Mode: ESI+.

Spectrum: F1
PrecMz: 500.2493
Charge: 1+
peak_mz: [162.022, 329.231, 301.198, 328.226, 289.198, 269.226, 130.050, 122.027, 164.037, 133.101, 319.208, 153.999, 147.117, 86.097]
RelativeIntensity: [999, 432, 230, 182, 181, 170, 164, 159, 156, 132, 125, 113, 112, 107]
By mass alone: 147.117 C11H15+, 133.101 C10H13+, 130.050 C5H8NO3+, 86.097 C5H12N+. Tentative formulas, best first: C25H42NO5S2+ (score 0.11, explains 100%). Elutes at 4.2 min.

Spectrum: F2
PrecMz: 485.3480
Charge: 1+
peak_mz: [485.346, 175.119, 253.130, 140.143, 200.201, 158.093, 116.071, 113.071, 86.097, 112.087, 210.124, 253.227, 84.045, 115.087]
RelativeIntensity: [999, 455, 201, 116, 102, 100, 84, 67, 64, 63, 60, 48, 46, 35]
Ion C28H45N4O3+, likely [M+H]+ of C28H44N4O3; structure open. Confidence 0.82. Elutes at 4.2 min.
Peak assignments: 84.045: C4H6NO+; 86.097: C5H12N+; 112.087: C5H10N3+; 113.071: C5H9N2O+; 115.087: C5H11N2O+; 116.071: C5H10NO2+; 140.143: C9H18N+; 158.093: C6H12N3O2+; 175.119: C6H15N4O2+; 200.201: C12H26NO+; 210.124: C10H16N3O2+; 253.130: C11H17N4O3+; 253.227: C15H29N2O+; 485.346: precursor

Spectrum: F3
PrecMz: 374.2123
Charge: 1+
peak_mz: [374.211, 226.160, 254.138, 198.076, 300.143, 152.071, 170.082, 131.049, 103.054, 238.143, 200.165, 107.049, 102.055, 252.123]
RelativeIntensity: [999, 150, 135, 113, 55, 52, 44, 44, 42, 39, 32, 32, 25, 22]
By mass alone: 170.082 C8H12NO3+, 152.071 C8H10NO2+, 103.054 C8H7+, 102.055 C4H8NO2+. Elutes at 4.2 min.

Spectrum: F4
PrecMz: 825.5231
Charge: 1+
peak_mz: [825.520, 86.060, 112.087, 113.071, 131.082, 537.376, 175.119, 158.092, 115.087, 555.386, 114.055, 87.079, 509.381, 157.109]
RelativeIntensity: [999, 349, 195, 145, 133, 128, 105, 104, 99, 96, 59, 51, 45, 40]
By mass alone: 131.082 C5H11N2O2+, 115.087 C5H11N2O+, 114.055 C5H8NO2+, 113.071 C5H9N2O+, 86.060 C4H8NO+. Elutes at 4.2 min.

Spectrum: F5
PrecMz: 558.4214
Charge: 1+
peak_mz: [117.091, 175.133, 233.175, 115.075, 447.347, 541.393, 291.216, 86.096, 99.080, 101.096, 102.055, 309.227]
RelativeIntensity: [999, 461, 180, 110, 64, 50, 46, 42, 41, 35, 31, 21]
Tentatively PPG (9), CC(O)COC(C)COC(C)COC(C)COC(C)COC(C)COC(C)COC(C)COC(C)CO (C27H56O10, [M+NH4]+). Class: Organooxygen compounds. Confidence 0.67. Elutes at 4.2 min.
Peak assignments: 99.080: C6H11O+; 115.075: C6H11O2+; 117.091: C6H13O2+; 175.133: C9H19O3+; 233.175: C12H25O4+; 291.216: C15H31O5+; 541.393: C27H57O10+ (NH3 lost)
Chance of each structure for C27H56O10 [M+NH4]+: PPG (9), CC(O)COC(C)COC(C)COC(C)COC(C)COC(C)COC(C)COC(C)COC(C)CO (0.67); other (0.33)

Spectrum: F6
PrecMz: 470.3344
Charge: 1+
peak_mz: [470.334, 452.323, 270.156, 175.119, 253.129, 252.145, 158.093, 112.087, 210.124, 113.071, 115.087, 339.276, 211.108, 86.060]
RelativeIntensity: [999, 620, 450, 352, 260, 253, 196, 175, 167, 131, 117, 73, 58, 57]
Tentative composition C22H48NO9+. A better scan would help confirm this. Confidence 0.75. Elutes at 4.2 min.
Peak assignments: 252.145: C10H22NO6+; 253.129: C10H21O7+; 270.156: C10H24NO7+; 452.323: C22H46NO8+ (H2O lost); 470.334: precursor

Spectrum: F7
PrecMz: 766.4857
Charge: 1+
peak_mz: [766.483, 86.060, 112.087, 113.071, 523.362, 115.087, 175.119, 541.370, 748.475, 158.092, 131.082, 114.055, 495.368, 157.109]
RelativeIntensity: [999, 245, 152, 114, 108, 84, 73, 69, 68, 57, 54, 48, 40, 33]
Losses from the precursor: H2O to 748.475. By mass alone: 115.087 C5H11N2O+, 114.055 C5H8NO2+, 113.071 C5H9N2O+, 86.060 C4H8NO+. Elutes at 4.2 min.

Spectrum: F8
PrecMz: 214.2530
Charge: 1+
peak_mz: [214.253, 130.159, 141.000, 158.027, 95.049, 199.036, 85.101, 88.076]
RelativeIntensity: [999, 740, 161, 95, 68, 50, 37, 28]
Ion C14H32N+, likely [M+H]+ of C14H31N; structure open. Class: Organonitrogen compounds. Confidence 0.89. Elutes at 4.2 min.
Peak assignments: 85.101: C6H13+ (C8H19N lost); 130.159: C8H20N+ (C6H12 lost); 214.253: precursor
Chance of each structure for C14H31N [M+H]+: N-(3-methylpentan-2-yl)octan-1-amine, CCCCCCCCNC(C)C(C)CC (0.37); N-hexan-2-yloctan-1-amine, CCCCCCCCNC(C)CCCC (0.04); other (0.59)

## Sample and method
Organism or sample type: Amycolatopsis
MS platform: Q-Exactive
Study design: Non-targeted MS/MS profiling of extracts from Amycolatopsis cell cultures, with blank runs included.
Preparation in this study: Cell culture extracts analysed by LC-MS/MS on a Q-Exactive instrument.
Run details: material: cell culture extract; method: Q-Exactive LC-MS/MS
Data set: Amycolatopsis Extracts
Tags: Amycolatopsis, LC-MS/MS, extracts
